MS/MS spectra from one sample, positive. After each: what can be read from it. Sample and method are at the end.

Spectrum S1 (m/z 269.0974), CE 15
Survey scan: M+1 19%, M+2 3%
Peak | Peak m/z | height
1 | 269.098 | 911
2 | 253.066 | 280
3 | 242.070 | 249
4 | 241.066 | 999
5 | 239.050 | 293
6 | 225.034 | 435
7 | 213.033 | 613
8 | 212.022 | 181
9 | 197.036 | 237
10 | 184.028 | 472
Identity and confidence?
Composition C17H17OS+; not identified further. This scan alone may not settle the call. Retention 14.3 min.

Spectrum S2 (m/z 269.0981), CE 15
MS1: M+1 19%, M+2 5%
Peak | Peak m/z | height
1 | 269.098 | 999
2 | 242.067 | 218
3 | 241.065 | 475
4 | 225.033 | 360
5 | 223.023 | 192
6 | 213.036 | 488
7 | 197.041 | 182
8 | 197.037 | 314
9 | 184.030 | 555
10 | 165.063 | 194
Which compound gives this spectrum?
Ion formula probably C17H17OS+. Retention 14.3 min.

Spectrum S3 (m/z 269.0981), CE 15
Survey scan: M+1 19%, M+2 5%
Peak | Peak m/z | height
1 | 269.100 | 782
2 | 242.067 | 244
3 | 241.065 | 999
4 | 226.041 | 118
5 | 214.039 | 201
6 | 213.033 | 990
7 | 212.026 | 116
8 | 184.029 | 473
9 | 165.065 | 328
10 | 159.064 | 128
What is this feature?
[M+H]+ of C17H16OS, probably 2,4-Diethyl-thioxanthen-9-one, CCc1cc(CC)c2sc3ccccc3c(=O)c2c1. Much of the strong signal is not assigned to this ion. Retention 14.3 min.

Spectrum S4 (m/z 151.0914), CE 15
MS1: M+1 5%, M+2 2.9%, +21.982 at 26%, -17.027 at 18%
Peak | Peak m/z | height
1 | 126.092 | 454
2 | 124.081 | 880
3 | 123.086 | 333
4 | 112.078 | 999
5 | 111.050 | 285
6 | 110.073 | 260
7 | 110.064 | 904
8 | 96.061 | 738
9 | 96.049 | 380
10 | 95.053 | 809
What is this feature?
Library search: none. Formula: undetermined. Mass differences fit HCN to 124.081. Retention 14.3 min.

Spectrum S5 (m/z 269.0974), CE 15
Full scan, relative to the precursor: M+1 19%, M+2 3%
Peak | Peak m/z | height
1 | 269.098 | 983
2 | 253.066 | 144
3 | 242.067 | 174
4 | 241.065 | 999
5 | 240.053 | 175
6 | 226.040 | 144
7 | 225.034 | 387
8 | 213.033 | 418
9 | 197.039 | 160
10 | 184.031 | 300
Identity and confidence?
Ion formula probably C17H17OS+. This scan alone may not settle the call. Retention 14.3 min.

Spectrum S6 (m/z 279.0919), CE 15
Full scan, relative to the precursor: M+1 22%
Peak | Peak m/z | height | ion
1 | 279.093 | 522 | C18H16OP+ (precursor)
2 | 238.967 | 44 | 
3 | 210.989 | 53 | 
4 | 202.049 | 52 | 
5 | 201.043 | 999 | C12H10OP+ (C6H6 lost)
6 | 201.039 | 411 | 
7 | 183.033 | 70 | 
8 | 173.048 | 44 | 
9 | 171.030 | 127 | 
10 | 127.091 | 47 | 
Annotation?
Likely formula C18H15OP ([M+H]+, ion C18H16OP+). Likely class: Benzene and substituted derivatives. This scan alone may not settle the call. Confidence 0.93. Retention 14.3 min.
Structure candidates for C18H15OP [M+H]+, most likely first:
- Triphenylphosphine oxide, O=P(c1ccccc1)(c1ccccc1)c1ccccc1 0.10
- not listed 0.90

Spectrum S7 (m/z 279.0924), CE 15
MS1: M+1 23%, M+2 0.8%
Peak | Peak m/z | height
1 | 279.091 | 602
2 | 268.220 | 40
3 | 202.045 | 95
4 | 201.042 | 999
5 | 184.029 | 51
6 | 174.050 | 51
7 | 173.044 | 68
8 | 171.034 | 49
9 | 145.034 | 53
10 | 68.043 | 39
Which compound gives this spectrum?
[M+H]+ of C18H15OP; best candidate, uncertain: Triphenylphosphine oxide, O=P(c1ccccc1)(c1ccccc1)c1ccccc1. Much of the strong signal is not assigned to this ion. Retention 14.3 min.

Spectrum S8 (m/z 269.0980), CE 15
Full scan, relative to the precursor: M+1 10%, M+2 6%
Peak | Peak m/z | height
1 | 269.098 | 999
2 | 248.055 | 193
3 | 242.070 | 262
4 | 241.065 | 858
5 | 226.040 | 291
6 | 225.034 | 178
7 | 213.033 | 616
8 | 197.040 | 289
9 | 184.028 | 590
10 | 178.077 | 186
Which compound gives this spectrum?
[M+H]+ of C17H16OS; best candidate, uncertain: 2,4-Diethyl-thioxanthen-9-one, CCc1cc(CC)c2sc3ccccc3c(=O)c2c1. Much of the strong signal is not assigned to this ion. Retention 14.4 min.

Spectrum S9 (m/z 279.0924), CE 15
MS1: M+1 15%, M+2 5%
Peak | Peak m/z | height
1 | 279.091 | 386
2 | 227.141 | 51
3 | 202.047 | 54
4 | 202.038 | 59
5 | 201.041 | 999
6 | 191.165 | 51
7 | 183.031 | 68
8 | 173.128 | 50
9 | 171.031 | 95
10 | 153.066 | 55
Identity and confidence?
[M+H]+ of C18H15OP; best candidate, uncertain: Triphenylphosphine oxide, O=P(c1ccccc1)(c1ccccc1)c1ccccc1. Much of the strong signal is not assigned to this ion. Retention 14.3 min.

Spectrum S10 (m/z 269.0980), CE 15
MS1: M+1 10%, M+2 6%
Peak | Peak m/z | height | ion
1 | 269.100 | 448 | C17H17OS+ (precursor)
2 | 269.095 | 727 | 
3 | 242.066 | 182 | 
4 | 241.066 | 782 | C15H13OS+ (C2H4 lost)
5 | 225.034 | 314 | C14H9OS+ (C3H8 lost)
6 | 213.034 | 999 | C13H9OS+ (C4H8 lost)
7 | 197.037 | 264 | 
8 | 193.063 | 171 | C14H9O+ (C3H8S lost)
9 | 184.029 | 515 | 
10 | 166.067 | 171 | 
Which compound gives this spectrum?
[M+H]+ of C17H16OS; best candidate, uncertain: 2,4-Diethyl-thioxanthen-9-one, CCc1cc(CC)c2sc3ccccc3c(=O)c2c1. This scan alone may not settle the call. Confidence 0.59. Retention 14.4 min.
Structure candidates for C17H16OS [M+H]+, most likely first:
- 2,4-Diethyl-thioxanthen-9-one, CCc1cc(CC)c2sc3ccccc3c(=O)c2c1 0.59
- not listed 0.41

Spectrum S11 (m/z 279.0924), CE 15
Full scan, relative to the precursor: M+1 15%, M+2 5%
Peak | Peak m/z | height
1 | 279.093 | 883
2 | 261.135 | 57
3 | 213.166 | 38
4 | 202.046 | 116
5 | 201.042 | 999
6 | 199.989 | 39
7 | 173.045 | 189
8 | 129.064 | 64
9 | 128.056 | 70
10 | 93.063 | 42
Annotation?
[M+H]+ of C18H15OP, probably Triphenylphosphine oxide, O=P(c1ccccc1)(c1ccccc1)c1ccccc1. Much of the strong signal is not assigned to this ion. Retention 14.3 min.

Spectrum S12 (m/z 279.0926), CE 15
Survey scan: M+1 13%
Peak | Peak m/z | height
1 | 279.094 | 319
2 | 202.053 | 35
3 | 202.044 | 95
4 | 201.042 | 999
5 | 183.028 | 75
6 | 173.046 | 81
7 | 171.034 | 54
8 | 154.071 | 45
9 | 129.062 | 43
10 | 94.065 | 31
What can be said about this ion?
Composition C18H16OP+; not identified further. This scan alone may not settle the call. Much of the strong signal is not assigned to this ion. Retention 14.4 min.

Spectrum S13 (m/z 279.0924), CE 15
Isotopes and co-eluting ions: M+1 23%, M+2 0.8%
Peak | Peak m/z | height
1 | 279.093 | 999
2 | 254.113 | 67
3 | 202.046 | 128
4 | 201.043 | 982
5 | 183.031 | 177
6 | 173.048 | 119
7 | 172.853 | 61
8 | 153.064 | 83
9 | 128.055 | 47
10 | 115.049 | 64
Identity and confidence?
Composition C18H16OP+; not identified further. Much of the strong signal is not assigned to this ion. Retention 14.3 min.

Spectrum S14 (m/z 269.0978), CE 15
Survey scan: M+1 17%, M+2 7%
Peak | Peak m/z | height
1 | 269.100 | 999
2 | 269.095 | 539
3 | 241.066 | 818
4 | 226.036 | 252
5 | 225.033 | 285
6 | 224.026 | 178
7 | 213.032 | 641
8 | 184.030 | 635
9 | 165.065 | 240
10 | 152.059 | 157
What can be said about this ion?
Ion formula probably C17H17OS+. This scan alone may not settle the call. Much of the strong signal is not assigned to this ion. Retention 14.4 min.

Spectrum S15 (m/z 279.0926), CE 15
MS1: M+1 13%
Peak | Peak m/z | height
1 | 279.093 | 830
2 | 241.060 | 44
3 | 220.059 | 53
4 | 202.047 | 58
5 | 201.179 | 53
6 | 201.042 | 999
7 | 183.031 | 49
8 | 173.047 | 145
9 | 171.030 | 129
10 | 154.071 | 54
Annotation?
Composition C18H16OP+; not identified further. This scan alone may not settle the call. Much of the strong signal is not assigned to this ion. Retention 14.4 min.

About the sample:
Instrument: Waters SYNAPT G2-S
